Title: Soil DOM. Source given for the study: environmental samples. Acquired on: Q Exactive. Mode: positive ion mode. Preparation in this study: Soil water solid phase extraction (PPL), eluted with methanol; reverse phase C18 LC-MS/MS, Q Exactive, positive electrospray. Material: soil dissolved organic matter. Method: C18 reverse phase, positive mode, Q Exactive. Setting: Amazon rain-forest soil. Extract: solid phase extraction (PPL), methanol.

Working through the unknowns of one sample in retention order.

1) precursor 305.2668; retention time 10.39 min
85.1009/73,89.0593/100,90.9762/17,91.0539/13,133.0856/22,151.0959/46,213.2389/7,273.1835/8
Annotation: Low-mass fragments fit 151.0959 C6H15O4+, 133.0856 C6H13O3+, 91.0539 C7H7+, 89.0593 C4H9O2+, 85.1009 C6H13+. Commonly read as 133.0856 (polyethylene glycol unit), 89.0593 (polyethylene glycol unit), though other structures fit. No confident formula. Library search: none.

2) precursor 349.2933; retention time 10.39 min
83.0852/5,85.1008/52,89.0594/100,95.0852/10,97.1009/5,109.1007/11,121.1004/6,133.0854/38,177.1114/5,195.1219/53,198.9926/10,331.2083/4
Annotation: Low-mass fragments fit 133.0854 C6H13O3+, 121.1004 C9H13+, 109.1007 C8H13+, 97.1009 C7H13+, 95.0852 C7H11+, 89.0594 C4H9O2+, 85.1008 C6H13+. Commonly read as 133.0854 (polyethylene glycol unit), 89.0594 (polyethylene glycol unit), though other structures fit. No confident formula. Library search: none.

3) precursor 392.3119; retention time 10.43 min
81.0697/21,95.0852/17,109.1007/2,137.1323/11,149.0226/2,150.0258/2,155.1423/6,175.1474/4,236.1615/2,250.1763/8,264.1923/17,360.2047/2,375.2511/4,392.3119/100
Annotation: Low-mass fragments fit 155.1423 C10H19O+, 137.1323 C10H17+, 109.1007 C8H13+, 95.0852 C7H11+, 81.0697 C6H9+. No confident formula. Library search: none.

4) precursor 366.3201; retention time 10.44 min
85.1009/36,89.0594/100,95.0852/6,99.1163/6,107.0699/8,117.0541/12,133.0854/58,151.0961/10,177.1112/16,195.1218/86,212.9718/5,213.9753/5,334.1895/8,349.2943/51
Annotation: Low-mass fragments fit 151.0961 C6H15O4+, 133.0854 C6H13O3+, 117.0541 C5H9O3+, 107.0699 C4H11O3+, 99.1163 C7H15+, 95.0852 C7H11+, 89.0594 C4H9O2+, 85.1009 C6H13+. Commonly read as 133.0854 (polyethylene glycol unit), 89.0594 (polyethylene glycol unit), though other structures fit. No confident formula. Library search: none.

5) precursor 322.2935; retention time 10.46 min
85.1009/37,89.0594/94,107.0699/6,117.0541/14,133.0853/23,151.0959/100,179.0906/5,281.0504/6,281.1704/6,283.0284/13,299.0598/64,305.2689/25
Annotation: Low-mass fragments fit 151.0959 C6H15O4+, 117.0541 C5H9O3+, 107.0699 C4H11O3+, 89.0594 C4H9O2+, 85.1009 C6H13+. Commonly read as 89.0594 (polyethylene glycol unit), though other structures fit. No confident formula. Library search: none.

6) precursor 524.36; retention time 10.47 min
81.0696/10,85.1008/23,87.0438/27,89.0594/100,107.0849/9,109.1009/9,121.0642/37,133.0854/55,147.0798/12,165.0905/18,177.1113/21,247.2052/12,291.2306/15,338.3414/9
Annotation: Low-mass fragments fit 133.0854 C6H13O3+, 121.0642 C8H9O+, 109.1009 C8H13+, 107.0849 C8H11+, 89.0594 C4H9O2+, 87.0438 C4H7O2+, 85.1008 C6H13+, 81.0696 C6H9+. Commonly read as 133.0854 (polyethylene glycol unit), 89.0594 (polyethylene glycol unit), though other structures fit. No confident formula. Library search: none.

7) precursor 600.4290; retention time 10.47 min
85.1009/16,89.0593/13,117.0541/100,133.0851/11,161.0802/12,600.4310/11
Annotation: Low-mass fragments fit 161.0802 C7H13O4+, 117.0541 C5H9O3+, 89.0593 C4H9O2+, 85.1009 C6H13+. No confident formula. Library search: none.

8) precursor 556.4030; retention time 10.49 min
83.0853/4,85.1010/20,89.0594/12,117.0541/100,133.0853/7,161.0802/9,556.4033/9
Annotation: Low-mass fragments fit 161.0802 C7H13O4+, 133.0853 C6H13O3+, 117.0541 C5H9O3+, 89.0594 C4H9O2+, 85.1010 C6H13+. No confident formula. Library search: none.

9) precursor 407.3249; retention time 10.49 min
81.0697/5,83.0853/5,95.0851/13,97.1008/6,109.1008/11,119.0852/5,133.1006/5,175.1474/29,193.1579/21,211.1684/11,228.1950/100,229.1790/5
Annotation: Low-mass fragments fit 109.1008 C8H13+, 97.1008 C7H13+, 95.0851 C7H11+, 83.0853 C6H11+, 81.0697 C6H9+. No confident formula. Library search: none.

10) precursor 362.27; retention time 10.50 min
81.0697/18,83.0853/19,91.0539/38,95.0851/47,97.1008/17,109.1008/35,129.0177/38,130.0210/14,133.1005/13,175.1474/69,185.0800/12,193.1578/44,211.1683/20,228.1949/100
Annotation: Low-mass fragments fit 133.1005 C10H13+, 109.1008 C8H13+, 97.1008 C7H13+, 95.0851 C7H11+, 91.0539 C7H7+, 83.0853 C6H11+, 81.0697 C6H9+. Commonly read as 91.0539 (benzyl or tropylium), though other structures fit. No confident formula. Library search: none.

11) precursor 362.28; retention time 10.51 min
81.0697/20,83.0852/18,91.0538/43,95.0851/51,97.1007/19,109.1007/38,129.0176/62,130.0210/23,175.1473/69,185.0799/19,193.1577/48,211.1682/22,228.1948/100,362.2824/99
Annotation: Low-mass fragments fit 109.1007 C8H13+, 97.1007 C7H13+, 95.0851 C7H11+, 91.0538 C7H7+, 83.0852 C6H11+, 81.0697 C6H9+. Commonly read as 91.0538 (benzyl or tropylium), though other structures fit. No confident formula. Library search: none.

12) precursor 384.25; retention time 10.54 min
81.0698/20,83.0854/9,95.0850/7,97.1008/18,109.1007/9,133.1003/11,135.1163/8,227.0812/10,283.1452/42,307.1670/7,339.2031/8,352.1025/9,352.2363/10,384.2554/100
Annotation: Low-mass fragments fit 135.1163 C10H15+, 133.1003 C10H13+, 109.1007 C8H13+, 97.1008 C7H13+, 95.0850 C7H11+, 83.0854 C6H11+, 81.0698 C6H9+. No confident formula. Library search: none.

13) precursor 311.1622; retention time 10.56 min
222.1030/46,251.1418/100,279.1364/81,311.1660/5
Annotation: No confident formula. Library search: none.

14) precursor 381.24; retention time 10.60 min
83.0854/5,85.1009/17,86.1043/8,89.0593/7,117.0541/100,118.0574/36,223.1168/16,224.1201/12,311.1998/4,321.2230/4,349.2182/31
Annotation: Low-mass fragments fit 117.0541 C5H9O3+, 89.0593 C4H9O2+, 85.1009 C6H13+, 83.0854 C6H11+. No confident formula. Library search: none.

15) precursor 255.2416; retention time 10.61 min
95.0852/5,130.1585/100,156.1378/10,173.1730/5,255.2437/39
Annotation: Low-mass fragments fit 156.1378 C9H18NO+, 130.1585 C8H20N+. No confident formula. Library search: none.

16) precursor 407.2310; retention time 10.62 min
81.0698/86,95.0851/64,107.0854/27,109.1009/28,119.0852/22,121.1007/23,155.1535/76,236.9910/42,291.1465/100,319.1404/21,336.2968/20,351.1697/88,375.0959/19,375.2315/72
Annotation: Low-mass fragments fit 155.1535 C9H19N2+, 121.1007 C9H13+, 119.0852 C9H11+, 109.1009 C8H13+, 107.0854 C8H11+, 95.0851 C7H11+, 81.0698 C6H9+. No confident formula. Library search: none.

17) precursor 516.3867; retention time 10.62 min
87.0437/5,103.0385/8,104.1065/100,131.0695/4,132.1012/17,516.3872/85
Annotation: Low-mass fragments fit 132.1012 C6H14NO2+, 104.1065 C5H14NO+, 103.0385 C4H7O3+. Commonly read as 104.1065 (choline), though other structures fit. No confident formula. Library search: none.

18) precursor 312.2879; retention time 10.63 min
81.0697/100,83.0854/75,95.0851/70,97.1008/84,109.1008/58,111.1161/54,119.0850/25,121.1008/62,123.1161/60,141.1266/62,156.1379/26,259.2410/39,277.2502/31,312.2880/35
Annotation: Low-mass fragments fit 156.1379 C9H18NO+, 141.1266 C9H17O+, 123.1161 C9H15+, 111.1161 C8H15+, 109.1008 C8H13+, 97.1008 C7H13+, 95.0851 C7H11+, 83.0854 C6H11+, 81.0697 C6H9+. No confident formula. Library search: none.

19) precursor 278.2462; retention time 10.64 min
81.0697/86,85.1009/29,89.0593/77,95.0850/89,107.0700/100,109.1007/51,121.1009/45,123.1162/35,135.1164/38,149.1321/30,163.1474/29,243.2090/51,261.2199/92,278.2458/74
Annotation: Low-mass fragments fit 163.1474 C12H19+, 149.1321 C11H17+, 135.1164 C10H15+, 123.1162 C9H15+, 121.1009 C9H13+, 109.1007 C8H13+, 95.0850 C7H11+, 85.1009 C6H13+, 81.0697 C6H9+. No confident formula. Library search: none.

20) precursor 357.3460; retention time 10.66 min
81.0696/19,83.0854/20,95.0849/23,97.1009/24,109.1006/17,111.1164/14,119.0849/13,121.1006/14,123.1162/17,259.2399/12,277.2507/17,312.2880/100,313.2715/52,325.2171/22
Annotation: Low-mass fragments fit 123.1162 C9H15+, 121.1006 C9H13+, 119.0849 C9H11+, 111.1164 C8H15+, 109.1006 C8H13+, 97.1009 C7H13+, 95.0849 C7H11+, 83.0854 C6H11+, 81.0696 C6H9+. No confident formula. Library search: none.

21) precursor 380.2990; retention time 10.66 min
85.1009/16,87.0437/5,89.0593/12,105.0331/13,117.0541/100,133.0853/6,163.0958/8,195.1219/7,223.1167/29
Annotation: Low-mass fragments fit 133.0853 C6H13O3+, 117.0541 C5H9O3+, 89.0593 C4H9O2+, 85.1009 C6H13+. No confident formula. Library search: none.

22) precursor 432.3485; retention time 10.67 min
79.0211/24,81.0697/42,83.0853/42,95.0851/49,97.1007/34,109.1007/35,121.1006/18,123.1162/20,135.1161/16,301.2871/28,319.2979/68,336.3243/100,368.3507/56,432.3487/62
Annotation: Low-mass fragments fit 135.1161 C10H15+, 123.1162 C9H15+, 121.1006 C9H13+, 109.1007 C8H13+, 97.1007 C7H13+, 95.0851 C7H11+, 83.0853 C6H11+, 81.0697 C6H9+. No confident formula. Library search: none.

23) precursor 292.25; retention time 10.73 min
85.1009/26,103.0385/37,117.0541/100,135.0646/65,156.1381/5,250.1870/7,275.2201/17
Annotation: Low-mass fragments fit 85.1009 C6H13+. No confident formula. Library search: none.

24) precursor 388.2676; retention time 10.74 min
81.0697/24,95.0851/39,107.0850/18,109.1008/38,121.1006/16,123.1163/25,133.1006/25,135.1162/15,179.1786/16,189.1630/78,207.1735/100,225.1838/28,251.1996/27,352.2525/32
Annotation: Low-mass fragments fit 135.1162 C10H15+, 133.1006 C10H13+, 123.1163 C9H15+, 121.1006 C9H13+, 109.1008 C8H13+, 107.0850 C8H11+, 95.0851 C7H11+, 81.0697 C6H9+. No confident formula. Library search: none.

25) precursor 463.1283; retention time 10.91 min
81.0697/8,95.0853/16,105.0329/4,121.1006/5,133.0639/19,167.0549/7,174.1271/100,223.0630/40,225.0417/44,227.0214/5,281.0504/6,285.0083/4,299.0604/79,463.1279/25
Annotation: Low-mass fragments fit 174.1271 C12H16N+, 121.1006 C9H13+, 95.0853 C7H11+, 81.0697 C6H9+. No confident formula. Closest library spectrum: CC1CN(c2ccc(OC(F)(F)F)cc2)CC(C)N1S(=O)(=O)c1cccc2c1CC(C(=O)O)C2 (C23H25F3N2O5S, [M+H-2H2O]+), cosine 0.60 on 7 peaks; too weak to name it.

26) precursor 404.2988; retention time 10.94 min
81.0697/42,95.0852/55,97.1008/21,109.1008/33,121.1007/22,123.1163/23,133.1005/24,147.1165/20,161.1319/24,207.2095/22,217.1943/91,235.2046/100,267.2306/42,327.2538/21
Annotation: Low-mass fragments fit 161.1319 C12H17+, 147.1165 C11H15+, 133.1005 C10H13+, 123.1163 C9H15+, 121.1007 C9H13+, 109.1008 C8H13+, 97.1008 C7H13+, 95.0852 C7H11+, 81.0697 C6H9+. No confident formula. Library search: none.

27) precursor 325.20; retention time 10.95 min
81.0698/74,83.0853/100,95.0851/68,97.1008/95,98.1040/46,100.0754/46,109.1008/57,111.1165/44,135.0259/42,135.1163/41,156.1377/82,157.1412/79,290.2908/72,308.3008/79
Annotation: Low-mass fragments fit 156.1377 C9H18NO+, 135.1163 C10H15+, 111.1165 C8H15+, 109.1008 C8H13+, 100.0754 C5H10NO+, 97.1008 C7H13+, 95.0851 C7H11+, 83.0853 C6H11+, 81.0698 C6H9+. No confident formula. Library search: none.

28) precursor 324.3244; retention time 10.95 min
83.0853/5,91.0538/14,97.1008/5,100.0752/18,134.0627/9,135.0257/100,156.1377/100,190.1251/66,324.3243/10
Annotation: Low-mass fragments fit 156.1377 C9H18NO+, 100.0752 C5H10NO+, 97.1008 C7H13+, 91.0538 C7H7+. No confident formula. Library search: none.

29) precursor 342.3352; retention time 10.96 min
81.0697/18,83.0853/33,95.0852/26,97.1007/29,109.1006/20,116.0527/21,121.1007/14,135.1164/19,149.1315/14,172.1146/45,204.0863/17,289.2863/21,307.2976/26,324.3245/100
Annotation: Low-mass fragments fit 135.1164 C10H15+, 121.1007 C9H13+, 109.1006 C8H13+, 97.1007 C7H13+, 95.0852 C7H11+, 83.0853 C6H11+, 81.0697 C6H9+. No confident formula. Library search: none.
